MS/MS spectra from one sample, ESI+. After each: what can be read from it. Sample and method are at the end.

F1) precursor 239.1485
(105.0334;999) <C7H5O+>, (163.0750;840), (59.0493;283) <C3H7O+>, (89.0594;268) <C4H9O2+>, (197.9258;56), (103.0754;51) <C5H11O2+>, (193.9305;50), (133.0859;44) <C6H13O3+>, (162.9703;40), (139.8743;38), (91.0541;36), (198.9831;35), (123.1170;34)
Best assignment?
Tentatively pentaethylene glycol, OCCOCCOCCOCCOCCO (C10H22O6, [M+H]+). Eluted at 2.1 min.
Chance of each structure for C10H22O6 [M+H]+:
- pentaethylene glycol, OCCOCCOCCOCCOCCO 0.52
- something else 0.48

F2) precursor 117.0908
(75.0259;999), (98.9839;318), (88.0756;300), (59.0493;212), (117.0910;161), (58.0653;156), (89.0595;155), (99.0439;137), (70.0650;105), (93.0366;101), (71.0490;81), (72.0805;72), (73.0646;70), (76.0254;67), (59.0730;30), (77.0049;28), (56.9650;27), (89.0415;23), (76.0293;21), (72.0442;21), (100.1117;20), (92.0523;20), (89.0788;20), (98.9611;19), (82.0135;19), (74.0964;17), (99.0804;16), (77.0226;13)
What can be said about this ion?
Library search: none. Formula: undetermined. Precursor loses C2H4 to 89.0595. By mass alone: 89.0595 C4H9O2+, 88.0756 C4H10NO+, 73.0646 C4H9O+, 72.0805 C4H10N+, 71.0490 C4H7O+, 70.0650 C4H8N+, 59.0493 C3H7O+, 58.0653 C3H8N+. Eluted at 2.0 min.

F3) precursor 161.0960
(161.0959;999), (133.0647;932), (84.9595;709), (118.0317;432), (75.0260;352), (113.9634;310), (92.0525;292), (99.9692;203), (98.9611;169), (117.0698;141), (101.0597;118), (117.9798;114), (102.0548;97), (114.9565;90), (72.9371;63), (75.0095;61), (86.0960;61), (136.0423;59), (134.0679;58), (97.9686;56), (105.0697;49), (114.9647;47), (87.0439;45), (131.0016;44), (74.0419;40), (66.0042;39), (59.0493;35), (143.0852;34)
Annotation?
Ion formula C11H13O+; adduct and structure open. This scan alone may not settle the call. Much of the strong signal is not assigned to this ion. Eluted at 2.0 min.

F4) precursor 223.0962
(149.0231;999) <C8H5O3+ (loss of C4H10O)>, (129.1384;659), (95.0490;427) <C6H7O+>, (67.0542;226) <C5H7+>, (177.0544;147) <C10H9O3+ (loss of C2H6O)>, (150.0264;44), (165.0545;40), (60.0809;33), (166.1225;25), (65.0386;23), (130.1425;20), (147.0438;16), (115.0387;16), (171.0286;15), (141.9586;13), (178.0571;11), (123.0436;10), (137.9642;10)
What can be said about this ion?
Likely Diethyl phthalate, CCOC(=O)c1ccccc1C(=O)OCC (C12H14O4, [M+H]+). Eluted at 2.0 min.
Chance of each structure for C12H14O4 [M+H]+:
- Diethyl phthalate, CCOC(=O)c1ccccc1C(=O)OCC 0.77
- something else 0.23

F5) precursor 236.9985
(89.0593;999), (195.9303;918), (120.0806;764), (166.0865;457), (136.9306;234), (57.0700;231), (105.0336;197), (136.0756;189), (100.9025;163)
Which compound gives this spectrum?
Likely inorganic or metal-containing ion. This scan alone may not settle the call. Eluted at 2.0 min.

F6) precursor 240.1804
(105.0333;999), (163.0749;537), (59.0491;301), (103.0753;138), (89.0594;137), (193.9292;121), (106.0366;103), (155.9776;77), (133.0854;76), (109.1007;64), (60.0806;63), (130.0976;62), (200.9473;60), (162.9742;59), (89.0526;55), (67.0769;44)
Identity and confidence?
Ion formula C10H26NO5+; adduct and structure open. Eluted at 2.1 min.

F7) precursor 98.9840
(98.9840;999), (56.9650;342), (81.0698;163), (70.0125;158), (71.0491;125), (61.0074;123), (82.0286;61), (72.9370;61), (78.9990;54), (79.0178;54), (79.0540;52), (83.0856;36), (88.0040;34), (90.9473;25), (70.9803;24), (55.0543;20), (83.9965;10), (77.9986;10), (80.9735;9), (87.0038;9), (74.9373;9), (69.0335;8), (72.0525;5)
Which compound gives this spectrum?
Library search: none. Formula: undetermined. Eluted at 2.1 min.

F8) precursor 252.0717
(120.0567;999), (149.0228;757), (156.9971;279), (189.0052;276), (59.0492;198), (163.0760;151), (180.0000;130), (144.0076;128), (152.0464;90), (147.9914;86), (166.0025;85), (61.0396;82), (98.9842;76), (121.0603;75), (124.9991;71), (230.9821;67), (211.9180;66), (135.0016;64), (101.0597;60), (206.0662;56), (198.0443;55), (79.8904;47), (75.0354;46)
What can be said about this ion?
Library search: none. Formula: undetermined. By mass alone: 59.0492 C3H7O+. Eluted at 2.0 min.

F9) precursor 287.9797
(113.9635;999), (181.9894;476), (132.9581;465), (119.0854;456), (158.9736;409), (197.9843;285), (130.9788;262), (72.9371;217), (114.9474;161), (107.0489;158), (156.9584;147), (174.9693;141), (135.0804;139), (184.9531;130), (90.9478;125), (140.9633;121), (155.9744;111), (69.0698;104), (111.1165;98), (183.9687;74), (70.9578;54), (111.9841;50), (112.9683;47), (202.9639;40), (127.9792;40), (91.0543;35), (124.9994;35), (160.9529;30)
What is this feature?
Likely inorganic or metal-containing ion. Eluted at 2.0 min.

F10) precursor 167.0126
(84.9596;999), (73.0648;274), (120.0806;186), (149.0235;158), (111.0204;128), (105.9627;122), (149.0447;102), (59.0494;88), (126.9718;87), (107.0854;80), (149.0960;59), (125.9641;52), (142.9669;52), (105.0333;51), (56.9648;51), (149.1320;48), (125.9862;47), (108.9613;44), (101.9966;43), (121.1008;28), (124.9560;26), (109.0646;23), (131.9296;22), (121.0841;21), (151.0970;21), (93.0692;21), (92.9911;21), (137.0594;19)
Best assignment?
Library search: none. Formula: undetermined. By mass alone: 59.0494 C3H7O+. Eluted at 2.0 min.

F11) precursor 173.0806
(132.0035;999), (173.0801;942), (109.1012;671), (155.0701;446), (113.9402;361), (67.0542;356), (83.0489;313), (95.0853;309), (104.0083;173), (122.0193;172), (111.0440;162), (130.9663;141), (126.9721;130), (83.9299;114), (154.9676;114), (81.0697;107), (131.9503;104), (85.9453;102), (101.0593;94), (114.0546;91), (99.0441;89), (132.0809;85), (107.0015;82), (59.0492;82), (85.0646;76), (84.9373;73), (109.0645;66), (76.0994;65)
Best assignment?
Ion formula C8H13O4+; adduct and structure open. This scan alone may not settle the call. Eluted at 2.0 min.

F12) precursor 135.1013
(73.0647;999) <C4H9O+ (piece *CCOCC)>, (89.0596;213) <C4H9O2+ (loss of C2H6O)>, (74.0680;36), (117.0908;31), (118.0317;25), (107.0490;22), (59.0493;12)
Identity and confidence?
Likely 2-(2-Ethoxyethoxy)ethanol, CCOCCOCCO (C6H14O3, [M+H]+). Eluted at 1.9 min.
Chance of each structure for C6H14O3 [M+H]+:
- 2-(2-Ethoxyethoxy)ethanol, CCOCCOCCO 0.80
- something else 0.20

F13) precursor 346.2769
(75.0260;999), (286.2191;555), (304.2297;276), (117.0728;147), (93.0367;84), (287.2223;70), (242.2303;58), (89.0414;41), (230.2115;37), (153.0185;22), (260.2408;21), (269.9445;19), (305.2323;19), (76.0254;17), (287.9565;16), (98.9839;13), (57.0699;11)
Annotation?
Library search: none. Formula candidates: C19H40NO2S+, score 0.24. Precursor loses C3H6 to 304.2297. Eluted at 2.0 min.

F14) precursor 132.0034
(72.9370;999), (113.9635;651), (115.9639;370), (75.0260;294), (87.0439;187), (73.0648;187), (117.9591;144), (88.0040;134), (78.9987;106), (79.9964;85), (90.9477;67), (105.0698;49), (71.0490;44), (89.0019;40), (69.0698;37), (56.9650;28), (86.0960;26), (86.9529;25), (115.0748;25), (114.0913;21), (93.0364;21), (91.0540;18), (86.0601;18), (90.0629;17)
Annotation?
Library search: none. Formula: undetermined. Eluted at 2.0 min.

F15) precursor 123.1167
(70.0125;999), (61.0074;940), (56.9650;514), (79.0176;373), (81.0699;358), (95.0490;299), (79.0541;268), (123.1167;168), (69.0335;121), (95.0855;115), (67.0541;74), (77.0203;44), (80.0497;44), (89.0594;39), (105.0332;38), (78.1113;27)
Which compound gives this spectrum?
Ion formula C9H15+; adduct and structure open. Possibly formed in the source. Eluted at 2.0 min.

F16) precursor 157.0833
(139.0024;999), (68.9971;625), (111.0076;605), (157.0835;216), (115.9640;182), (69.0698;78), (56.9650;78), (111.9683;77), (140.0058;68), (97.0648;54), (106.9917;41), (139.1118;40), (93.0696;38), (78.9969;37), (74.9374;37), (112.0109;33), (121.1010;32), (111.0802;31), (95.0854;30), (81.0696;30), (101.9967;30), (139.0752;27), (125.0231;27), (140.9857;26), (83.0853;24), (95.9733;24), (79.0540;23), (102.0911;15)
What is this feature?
Ion formula probably C6H14NaO3+. This scan alone may not settle the call. Much of the strong signal is not assigned to this ion. Eluted at 2.0 min.

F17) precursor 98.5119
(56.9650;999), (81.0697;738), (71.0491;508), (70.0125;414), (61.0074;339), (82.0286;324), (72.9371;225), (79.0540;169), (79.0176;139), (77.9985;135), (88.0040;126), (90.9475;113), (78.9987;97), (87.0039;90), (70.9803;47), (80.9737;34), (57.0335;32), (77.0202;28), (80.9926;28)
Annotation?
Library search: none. Formula: undetermined. Eluted at 2.0 min.

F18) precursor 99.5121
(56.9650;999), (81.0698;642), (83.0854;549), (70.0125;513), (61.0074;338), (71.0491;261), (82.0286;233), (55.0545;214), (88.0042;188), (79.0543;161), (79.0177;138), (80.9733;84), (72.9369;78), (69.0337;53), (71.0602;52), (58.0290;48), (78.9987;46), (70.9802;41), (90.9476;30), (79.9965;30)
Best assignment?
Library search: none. Formula: undetermined. Eluted at 2.0 min.

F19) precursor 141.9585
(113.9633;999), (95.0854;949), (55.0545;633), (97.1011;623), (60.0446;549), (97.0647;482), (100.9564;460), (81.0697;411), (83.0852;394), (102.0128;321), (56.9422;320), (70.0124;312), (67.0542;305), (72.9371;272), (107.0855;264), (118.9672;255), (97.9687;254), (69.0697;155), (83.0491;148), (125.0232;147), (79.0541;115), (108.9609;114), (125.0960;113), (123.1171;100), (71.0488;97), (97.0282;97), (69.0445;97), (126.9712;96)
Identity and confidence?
Probably not a sample metabolite as such: iron adduct ion, FeC3H4NO2+. Eluted at 2.0 min.

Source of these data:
The study covers: Aspergillaceae sp., Meruliaceae sp.
MS platform: Q Exactive Plus
Preparation in this study: Swabs extracted in ethanol, dried and reconstituted in 5% acetonitrile/water with 0.1% formic acid; wood shavings (20 mg) extracted in 50/50 methanol/water overnight; reversed-phase LC-MS/MS on Q Exactive Plus.
Extract: ethanol swab extract
Material: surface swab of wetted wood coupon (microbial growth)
Method: reverse phase LC-MS/MS, Q Exactive Plus
Project: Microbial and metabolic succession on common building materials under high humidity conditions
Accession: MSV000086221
